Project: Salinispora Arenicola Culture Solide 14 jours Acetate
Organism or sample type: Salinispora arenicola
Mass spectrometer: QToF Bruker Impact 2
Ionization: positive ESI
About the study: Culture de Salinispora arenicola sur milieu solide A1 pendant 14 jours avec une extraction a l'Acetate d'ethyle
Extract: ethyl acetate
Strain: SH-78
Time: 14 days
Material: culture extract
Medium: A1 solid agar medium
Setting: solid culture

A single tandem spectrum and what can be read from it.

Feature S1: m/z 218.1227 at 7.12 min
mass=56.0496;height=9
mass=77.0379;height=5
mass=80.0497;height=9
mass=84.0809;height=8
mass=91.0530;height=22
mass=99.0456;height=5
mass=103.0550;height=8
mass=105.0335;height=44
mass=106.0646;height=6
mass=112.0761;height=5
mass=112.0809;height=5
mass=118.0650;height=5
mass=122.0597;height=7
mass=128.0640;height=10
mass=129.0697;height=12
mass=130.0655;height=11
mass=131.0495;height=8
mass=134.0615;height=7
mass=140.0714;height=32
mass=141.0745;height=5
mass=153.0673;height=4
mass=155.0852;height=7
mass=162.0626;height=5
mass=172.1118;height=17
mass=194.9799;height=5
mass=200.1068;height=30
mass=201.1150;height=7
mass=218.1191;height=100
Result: Likely formula C13H15NO2 ([M+H]+, ion C13H16NO2+). (p = 0.74).
Structure candidates for C13H15NO2 [M+H]+, most likely first: Securinine, O=C1C=C2C=CC3CC2(O1)C1CCCCN31: 0.11; Fenimide, CCC1C(=O)NC(=O)C1(C)c1ccccc1: 0.06; other: 0.83
Assigned peaks: m/z 218.1191 C13H16NO2+ precursor; m/z 201.1150 C13H15NO+•; m/z 200.1068 C13H14NO+ loss of H2O; m/z 172.1118 C12H14N+ loss of CH2O2; m/z 155.0852 C12H11+ loss of CH5NO2; m/z 140.0714 C7H10NO2+ loss of C6H6; m/z 131.0495 C9H7O+ loss of C4H9NO; m/z 130.0655 C9H8N+ loss of C4H8O2; m/z 129.0697 C10H9+ loss of C3H7NO2; m/z 122.0597 C7H8NO+ loss of C6H8O; m/z 118.0650 C8H8N+; m/z 112.0761 C6H10NO+; m/z 106.0646 C7H8N+; m/z 105.0335 C7H5O+; m/z 103.0550 C8H7+; m/z 84.0809 C5H10N+; m/z 80.0497 C5H6N+; m/z 77.0379 C6H5+; m/z 56.0496 C3H6N+
